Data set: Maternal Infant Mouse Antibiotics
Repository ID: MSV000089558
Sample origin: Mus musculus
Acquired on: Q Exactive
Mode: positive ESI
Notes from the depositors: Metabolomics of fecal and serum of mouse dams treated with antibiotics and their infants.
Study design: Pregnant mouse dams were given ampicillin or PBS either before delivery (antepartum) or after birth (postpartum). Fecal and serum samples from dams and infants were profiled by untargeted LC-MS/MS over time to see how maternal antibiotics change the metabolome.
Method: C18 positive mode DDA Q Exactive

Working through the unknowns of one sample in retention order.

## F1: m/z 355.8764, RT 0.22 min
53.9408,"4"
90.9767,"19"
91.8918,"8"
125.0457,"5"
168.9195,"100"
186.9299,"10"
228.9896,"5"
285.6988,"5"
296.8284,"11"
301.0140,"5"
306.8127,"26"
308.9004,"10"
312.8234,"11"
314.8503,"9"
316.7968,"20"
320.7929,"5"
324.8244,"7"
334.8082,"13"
Reads as inorganic or metal-containing ion.

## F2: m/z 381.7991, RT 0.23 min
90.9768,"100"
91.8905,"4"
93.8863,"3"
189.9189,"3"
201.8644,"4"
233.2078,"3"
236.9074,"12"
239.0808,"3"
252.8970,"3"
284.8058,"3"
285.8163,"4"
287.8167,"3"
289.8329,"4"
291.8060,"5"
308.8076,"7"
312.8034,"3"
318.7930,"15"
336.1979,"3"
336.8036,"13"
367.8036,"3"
Reads as inorganic or metal-containing ion.

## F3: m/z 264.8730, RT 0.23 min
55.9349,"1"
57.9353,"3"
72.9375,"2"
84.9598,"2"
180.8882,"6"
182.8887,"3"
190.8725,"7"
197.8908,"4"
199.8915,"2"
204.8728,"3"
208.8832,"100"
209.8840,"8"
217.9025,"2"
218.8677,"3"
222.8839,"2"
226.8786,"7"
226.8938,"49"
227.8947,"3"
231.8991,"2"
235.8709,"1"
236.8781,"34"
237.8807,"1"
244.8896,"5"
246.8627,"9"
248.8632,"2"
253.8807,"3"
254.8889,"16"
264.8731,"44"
Reads as inorganic or metal-containing ion.

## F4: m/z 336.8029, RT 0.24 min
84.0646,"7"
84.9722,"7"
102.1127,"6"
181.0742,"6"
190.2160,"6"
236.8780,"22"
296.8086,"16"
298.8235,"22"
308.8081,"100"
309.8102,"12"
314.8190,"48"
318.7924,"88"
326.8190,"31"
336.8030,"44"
Reads as inorganic or metal-containing ion.

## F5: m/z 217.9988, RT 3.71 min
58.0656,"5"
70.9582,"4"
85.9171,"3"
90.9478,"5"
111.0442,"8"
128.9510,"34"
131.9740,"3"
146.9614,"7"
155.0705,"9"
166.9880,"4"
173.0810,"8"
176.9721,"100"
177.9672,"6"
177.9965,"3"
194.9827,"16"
Reads as inorganic or metal-containing ion.

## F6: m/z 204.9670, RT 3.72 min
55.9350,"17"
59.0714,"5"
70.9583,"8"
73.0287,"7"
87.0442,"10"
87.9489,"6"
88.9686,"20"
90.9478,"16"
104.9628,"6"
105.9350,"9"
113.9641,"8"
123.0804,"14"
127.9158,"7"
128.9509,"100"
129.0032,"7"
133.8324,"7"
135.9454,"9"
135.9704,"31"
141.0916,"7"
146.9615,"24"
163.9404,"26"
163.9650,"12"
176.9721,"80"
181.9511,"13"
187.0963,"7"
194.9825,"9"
Reads as inorganic or metal-containing ion.

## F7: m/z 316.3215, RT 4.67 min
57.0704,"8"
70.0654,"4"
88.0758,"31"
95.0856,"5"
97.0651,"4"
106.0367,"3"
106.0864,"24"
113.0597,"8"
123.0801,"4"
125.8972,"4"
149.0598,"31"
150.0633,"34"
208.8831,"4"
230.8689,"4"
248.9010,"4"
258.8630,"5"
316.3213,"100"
Ion formula C19H42NO2+; adduct and structure open.

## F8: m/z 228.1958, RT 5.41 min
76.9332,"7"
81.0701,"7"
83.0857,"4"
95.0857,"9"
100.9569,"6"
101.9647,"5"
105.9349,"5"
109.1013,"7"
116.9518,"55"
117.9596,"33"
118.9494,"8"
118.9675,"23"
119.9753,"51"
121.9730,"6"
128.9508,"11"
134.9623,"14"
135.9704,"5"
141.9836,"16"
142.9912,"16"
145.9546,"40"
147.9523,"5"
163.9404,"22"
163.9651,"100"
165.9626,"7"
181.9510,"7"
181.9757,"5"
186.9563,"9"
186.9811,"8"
Best ion formula, uncertain: C13H26NO2+. This spectrum alone may not be enough to confirm it. Much of the strong signal is not assigned to this ion.

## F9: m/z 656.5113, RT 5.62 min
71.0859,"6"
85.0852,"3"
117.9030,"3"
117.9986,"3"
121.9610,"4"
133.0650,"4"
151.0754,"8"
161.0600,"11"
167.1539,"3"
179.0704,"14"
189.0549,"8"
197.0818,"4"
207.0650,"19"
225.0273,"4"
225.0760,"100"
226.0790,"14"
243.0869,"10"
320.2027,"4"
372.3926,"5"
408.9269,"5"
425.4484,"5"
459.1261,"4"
C37H70NO8+; most likely C37H66O8 as [M+NH4]+. No structure assigned.
Assigned peaks: m/z 71.0859 C5H11+ | m/z 133.0650 C9H9O+ | m/z 151.0754 C9H11O2+ | m/z 161.0600 C10H9O2+ | m/z 179.0704 C10H11O3+ | m/z 189.0549 C11H9O3+ | m/z 197.0818 C10H13O4+ | m/z 207.0650 C11H11O4+ | m/z 225.0760 C11H13O5+ | m/z 243.0869 C11H15O6+

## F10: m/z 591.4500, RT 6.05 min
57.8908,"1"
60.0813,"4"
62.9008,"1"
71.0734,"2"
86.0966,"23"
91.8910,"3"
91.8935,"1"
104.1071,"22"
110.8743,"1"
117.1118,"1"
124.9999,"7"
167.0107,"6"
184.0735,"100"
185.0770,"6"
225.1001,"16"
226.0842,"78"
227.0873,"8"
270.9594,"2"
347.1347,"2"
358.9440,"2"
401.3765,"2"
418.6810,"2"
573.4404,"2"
C31H64N2O6P+; most likely C31H63N2O6P as [M+H]+. No structure assigned.
Assigned peaks: m/z 86.0966 C5H12N+ | m/z 104.1071 C5H14NO+ | m/z 124.9999 C2H6O4P+ | m/z 167.0107 C4H8O5P+ | m/z 184.0735 C5H15NO4P+ | m/z 225.1001 C7H18N2O4P+ | m/z 226.0842 C7H17NO5P+

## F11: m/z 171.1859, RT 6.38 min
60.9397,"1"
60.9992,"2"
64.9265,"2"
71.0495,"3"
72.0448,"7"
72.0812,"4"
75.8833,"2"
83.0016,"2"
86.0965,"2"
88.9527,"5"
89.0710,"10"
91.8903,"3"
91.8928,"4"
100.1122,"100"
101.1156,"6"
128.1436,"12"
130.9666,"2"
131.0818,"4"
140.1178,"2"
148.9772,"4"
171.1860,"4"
C10H23N2+; most likely C10H22N2 as [M+H]+. No structure assigned.
Assigned peaks: m/z 100.1122 C6H14N+ (C4H9N lost) | m/z 128.1436 C8H18N+ (C2H5N lost) | m/z 171.1860 C10H23N2+ (precursor)

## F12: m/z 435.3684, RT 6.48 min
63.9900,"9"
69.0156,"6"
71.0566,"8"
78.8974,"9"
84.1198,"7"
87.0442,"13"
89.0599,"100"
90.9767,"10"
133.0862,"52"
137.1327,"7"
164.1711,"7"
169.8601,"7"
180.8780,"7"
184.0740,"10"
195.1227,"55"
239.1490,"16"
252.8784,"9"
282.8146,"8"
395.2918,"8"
C24H51O6+; most likely C24H50O6 as [M+H]+. No structure assigned.
Structure candidates for C24H50O6 [M+H]+, most likely first: 0.44 CCCCCCCCCCCCCCOCCOCCOCCOCCOCCO | 0.56 none of these
Assigned peaks: m/z 87.0442 C4H7O2+ | m/z 137.1327 C10H17+ | m/z 195.1227 C8H19O5+ | m/z 239.1490 C10H23O6+ (C14H28 lost)

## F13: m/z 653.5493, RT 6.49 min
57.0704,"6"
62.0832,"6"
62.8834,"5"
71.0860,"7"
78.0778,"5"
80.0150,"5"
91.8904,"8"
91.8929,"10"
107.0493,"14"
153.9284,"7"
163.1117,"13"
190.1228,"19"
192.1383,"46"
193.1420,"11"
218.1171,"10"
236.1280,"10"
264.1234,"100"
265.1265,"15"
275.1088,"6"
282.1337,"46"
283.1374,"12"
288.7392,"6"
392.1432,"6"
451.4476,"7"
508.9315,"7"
By mass alone: 163.1117 C11H15O+, 107.0493 C7H7O+, 71.0860 C5H11+, 57.0704 C4H9+.

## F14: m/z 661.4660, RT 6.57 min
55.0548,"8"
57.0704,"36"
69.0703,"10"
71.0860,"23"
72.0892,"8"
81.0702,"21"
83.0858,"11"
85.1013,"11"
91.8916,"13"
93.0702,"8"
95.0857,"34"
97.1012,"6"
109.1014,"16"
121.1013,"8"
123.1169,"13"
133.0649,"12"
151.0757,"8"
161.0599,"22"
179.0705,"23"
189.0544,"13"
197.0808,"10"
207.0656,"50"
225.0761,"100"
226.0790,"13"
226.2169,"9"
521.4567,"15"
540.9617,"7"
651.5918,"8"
C37H66NaO8+; most likely C37H66O8 as [M+Na]+. No structure assigned. Likely class: Carboxylic acids and derivatives. Another ion of the same compound would help confirm this.
Assigned peaks: m/z 55.0548 C4H7+ | m/z 57.0704 C4H9+ | m/z 69.0703 C5H9+ | m/z 71.0860 C5H11+ | m/z 81.0702 C6H9+ | m/z 83.0858 C6H11+ | m/z 85.1013 C6H13+ | m/z 93.0702 C7H9+ | m/z 95.0857 C7H11+ | m/z 97.1012 C7H13+ | m/z 109.1014 C8H13+ | m/z 121.1013 C9H13+ | m/z 123.1169 C9H15+ | m/z 133.0649 C9H9O+ | m/z 151.0757 C9H11O2+ | m/z 161.0599 C10H9O2+ | m/z 179.0705 C10H11O3+ | m/z 189.0544 C11H9O3+ | m/z 197.0808 C10H13O4+ | m/z 207.0656 C11H11O4+ | m/z 225.0761 C11H13O5+ | m/z 521.4567 C33H61O4+ (C4H5NaO4 lost)

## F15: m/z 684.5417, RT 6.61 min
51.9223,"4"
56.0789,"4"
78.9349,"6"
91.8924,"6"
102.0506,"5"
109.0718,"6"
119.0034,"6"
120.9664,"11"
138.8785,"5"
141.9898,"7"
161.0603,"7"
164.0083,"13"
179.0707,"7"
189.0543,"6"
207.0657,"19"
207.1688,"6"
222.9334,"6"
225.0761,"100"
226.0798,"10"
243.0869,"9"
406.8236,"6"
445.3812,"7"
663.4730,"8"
Best ion formula, uncertain: C39H74NO8+.
Assigned peaks: m/z 161.0603 C10H9O2+ | m/z 179.0707 C10H11O3+ | m/z 189.0543 C11H9O3+ | m/z 207.0657 C11H11O4+ | m/z 225.0761 C11H13O5+ | m/z 243.0869 C11H15O6+
